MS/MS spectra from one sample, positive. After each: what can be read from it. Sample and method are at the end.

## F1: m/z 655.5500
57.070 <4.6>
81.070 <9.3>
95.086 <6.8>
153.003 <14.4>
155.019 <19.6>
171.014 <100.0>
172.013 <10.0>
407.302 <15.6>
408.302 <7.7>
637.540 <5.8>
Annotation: Not annotated. Observed at 360 s.

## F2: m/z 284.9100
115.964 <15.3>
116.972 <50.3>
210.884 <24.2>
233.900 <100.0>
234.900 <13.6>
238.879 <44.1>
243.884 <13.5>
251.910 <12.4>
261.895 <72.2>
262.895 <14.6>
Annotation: Reads as inorganic or metal-containing ion. Estimated probability 0.80. Observed at 349 s.

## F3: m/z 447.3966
57.070 <96.1> (C4H9+)
58.074 <3.3>
71.086 <100.0> (C5H11+)
72.089 <7.2>
73.047 <2.6>
82.989 <27.6> (H4O3P+)
85.101 <69.7> (C6H13+)
91.057 <6.2>
99.117 <9.5> (C7H15+)
149.023 <3.6>
Annotation: Ion C26H56O3P+, likely [M+H]+ of C26H55O3P; structure open. Estimated probability 0.88. Observed at 358 s.
Structure candidates for C26H55O3P [M+H]+, most likely first: ditridecyl hydrogen phosphite, CCCCCCCCCCCCCOP(O)OCCCCCCCCCCCCC (0.30); bis(11-methyldodecyl) hydrogen phosphite, CC(C)CCCCCCCCCCOP(O)OCCCCCCCCCCC(C)C (0.07); octyl bis(3,5,5-trimethylhexyl) phosphite, CCCCCCCCOP(OCCC(C)CC(C)(C)C)OCCC(C)CC(C)(C)C (0.04); decyl dioctyl phosphite, CCCCCCCCCCOP(OCCCCCCCC)OCCCCCCCC (0.04); CC(C)CCCCCCCOP(OCCCCCC(C)C)OCCCCCC(C)C (in silico) (0.03); none of these (0.52)

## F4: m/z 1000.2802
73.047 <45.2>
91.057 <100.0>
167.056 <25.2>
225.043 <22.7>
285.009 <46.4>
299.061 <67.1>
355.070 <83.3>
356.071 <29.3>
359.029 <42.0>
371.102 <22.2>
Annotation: Reads as siloxane background ion. Estimated probability 0.95. Observed at 361 s.

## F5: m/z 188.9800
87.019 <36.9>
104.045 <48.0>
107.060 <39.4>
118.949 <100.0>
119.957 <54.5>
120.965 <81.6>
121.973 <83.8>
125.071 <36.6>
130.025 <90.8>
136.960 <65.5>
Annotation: Reads as inorganic or metal-containing ion. Estimated probability 0.80. Observed at 360 s.

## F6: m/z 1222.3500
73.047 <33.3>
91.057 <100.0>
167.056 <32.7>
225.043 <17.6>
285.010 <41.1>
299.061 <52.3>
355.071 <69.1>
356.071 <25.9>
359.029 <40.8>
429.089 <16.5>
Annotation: Reads as siloxane background ion. Estimated probability 0.95. Observed at 353 s.

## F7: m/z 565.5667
281.295 <32.3> (C18H37N2+)
282.278 <97.0> (C18H36NO+)
283.282 <17.5>
299.305 <24.1> (C18H39N2O+)
309.326 <31.2> (C20H41N2+)
310.309 <100.0> (C20H40NO+)
311.315 <18.4>
327.337 <21.6> (C20H43N2O+)
328.340 <4.0>
565.566 <7.4> (C36H73N2O2+ precursor)
Annotation: Likely N-[2-(hexadecanoylamino)ethyl]octadecanamide, CCCCCCCCCCCCCCCCCC(=O)NCCNC(=O)CCCCCCCCCCCCCCC or a close isomer (C36H72N2O2, [M+H]+). Estimated probability 0.73. Observed at 356 s.
Structure candidates for C36H72N2O2 [M+H]+, most likely first: N-[2-(hexadecanoylamino)ethyl]octadecanamide, CCCCCCCCCCCCCCCCCC(=O)NCCNC(=O)CCCCCCCCCCCCCCC (0.73); none of these (0.27)

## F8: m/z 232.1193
83.061 <43.2> (C4H7N2+)
87.019 <5.4>
107.060 <14.6> (C6H7N2+)
130.025 <20.9>
148.087 <17.2> (C8H10N3+ loss of C3H4N2O)
150.066 <100.0> (C7H8N3O+ loss of C4H6N2)
151.070 <7.3>
173.030 <13.0>
190.097 <3.8>
232.120 <38.8> (C11H14N5O+ precursor)
Annotation: Ion C11H14N5O+, likely [M+H]+ of C11H13N5O; structure open. Estimated probability 0.84. Observed at 359 s.

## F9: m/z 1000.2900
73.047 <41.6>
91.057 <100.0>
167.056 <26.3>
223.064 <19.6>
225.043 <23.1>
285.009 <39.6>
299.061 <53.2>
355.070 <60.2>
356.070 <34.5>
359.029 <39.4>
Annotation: Reads as siloxane background ion. Estimated probability 0.95. Observed at 350 s.

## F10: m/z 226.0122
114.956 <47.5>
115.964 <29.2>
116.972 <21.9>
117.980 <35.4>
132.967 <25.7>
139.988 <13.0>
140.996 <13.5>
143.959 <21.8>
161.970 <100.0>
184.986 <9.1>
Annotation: Reads as inorganic or metal-containing ion. Estimated probability 0.80. Observed at 359 s.

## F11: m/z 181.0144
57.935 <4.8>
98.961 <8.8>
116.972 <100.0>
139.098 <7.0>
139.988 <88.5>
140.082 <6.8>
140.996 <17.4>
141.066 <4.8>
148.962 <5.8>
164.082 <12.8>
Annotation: Reads as nickel adduct ion (NiC6H9N3+). Estimated probability 0.54. Observed at 349 s.

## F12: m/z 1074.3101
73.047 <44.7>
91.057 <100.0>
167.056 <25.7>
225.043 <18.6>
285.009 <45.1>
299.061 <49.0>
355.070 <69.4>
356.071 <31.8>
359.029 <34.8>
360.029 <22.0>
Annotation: Reads as siloxane background ion. Estimated probability 0.95. Observed at 357 s.

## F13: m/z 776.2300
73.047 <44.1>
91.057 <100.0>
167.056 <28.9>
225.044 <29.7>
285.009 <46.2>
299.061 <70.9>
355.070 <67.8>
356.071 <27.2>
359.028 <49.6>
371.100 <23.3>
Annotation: Reads as siloxane background ion. Estimated probability 0.95. Observed at 356 s.

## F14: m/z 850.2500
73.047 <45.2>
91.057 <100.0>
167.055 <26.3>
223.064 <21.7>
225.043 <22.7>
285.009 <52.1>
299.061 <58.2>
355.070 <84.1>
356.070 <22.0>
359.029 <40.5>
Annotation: Reads as siloxane background ion. Estimated probability 0.95. Observed at 356 s.

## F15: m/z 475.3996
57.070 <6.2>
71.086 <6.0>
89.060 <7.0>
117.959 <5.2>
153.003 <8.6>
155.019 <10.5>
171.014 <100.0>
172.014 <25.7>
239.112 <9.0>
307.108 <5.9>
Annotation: Not annotated. Observed at 353 s.

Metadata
MS platform: Q Exactive
Study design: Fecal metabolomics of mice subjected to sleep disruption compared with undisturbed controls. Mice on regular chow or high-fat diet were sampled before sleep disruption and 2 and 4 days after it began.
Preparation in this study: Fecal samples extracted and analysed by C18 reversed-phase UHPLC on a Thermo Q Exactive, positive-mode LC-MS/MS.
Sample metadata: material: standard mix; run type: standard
Dataset: ONR MouseStudy
